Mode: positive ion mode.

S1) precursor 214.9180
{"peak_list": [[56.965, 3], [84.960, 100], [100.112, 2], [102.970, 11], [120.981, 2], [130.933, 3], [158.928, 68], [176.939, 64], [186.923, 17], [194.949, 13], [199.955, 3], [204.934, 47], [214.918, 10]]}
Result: Reads as inorganic or metal-containing ion. tR 0.2 min.

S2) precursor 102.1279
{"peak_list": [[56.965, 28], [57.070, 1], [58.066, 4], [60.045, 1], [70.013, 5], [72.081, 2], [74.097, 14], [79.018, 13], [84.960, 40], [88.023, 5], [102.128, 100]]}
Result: The ion is C6H16N+. tR 0.2 min.

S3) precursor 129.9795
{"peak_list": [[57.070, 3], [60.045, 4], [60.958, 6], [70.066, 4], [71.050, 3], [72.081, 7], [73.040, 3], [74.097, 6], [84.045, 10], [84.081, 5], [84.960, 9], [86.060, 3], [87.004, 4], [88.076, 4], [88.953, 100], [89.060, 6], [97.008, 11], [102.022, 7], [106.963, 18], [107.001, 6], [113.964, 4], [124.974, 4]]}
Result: Probably not a sample metabolite as such: nickel adduct ion, NiC3H6NO+. tR 0.2 min.

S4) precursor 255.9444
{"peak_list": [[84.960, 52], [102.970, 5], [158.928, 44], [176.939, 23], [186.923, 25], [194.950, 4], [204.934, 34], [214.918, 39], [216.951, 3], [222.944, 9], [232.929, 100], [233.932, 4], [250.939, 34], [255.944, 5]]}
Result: Reads as inorganic or metal-containing ion. tR 0.2 min.

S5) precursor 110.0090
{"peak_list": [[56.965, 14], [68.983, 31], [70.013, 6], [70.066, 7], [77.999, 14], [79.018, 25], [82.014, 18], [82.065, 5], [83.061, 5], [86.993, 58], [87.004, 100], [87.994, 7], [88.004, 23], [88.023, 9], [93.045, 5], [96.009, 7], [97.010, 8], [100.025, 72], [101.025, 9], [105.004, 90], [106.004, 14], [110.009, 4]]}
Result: Probably not a sample metabolite as such: magnesium adduct ion, MgC3H4NO2+. tR 0.3 min.

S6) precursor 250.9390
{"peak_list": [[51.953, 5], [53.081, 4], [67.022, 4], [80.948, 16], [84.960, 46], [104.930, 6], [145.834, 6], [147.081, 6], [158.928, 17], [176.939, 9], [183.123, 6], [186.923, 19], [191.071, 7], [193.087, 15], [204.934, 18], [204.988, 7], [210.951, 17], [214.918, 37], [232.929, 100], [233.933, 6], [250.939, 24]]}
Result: Neutral losses: H2O to 232.929, 2 H2O to 214.918, CH2O2 to 204.934, CH2O2 + H2O to 186.923. tR 0.2 min.

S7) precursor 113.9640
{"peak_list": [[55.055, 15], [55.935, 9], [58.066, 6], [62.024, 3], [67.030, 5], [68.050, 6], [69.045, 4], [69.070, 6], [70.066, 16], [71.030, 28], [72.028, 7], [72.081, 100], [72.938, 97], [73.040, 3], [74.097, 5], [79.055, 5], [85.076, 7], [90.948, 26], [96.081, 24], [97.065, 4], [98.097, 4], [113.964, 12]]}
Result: Probably not a sample metabolite as such: iron adduct ion, FeC2H4NO+. This scan alone may not settle the call. tR 0.3 min.

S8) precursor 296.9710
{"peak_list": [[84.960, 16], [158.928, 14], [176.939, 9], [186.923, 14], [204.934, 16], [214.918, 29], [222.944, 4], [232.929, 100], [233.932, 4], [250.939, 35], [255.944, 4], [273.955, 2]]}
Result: Reads as inorganic or metal-containing ion. tR 0.2 min.

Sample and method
Instrument: Q Exactive
Study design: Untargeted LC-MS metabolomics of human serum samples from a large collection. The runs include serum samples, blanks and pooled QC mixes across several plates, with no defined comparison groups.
Sample metadata: run type: blank
Study: U19 T1000 Serum Untargeted Metabolomics
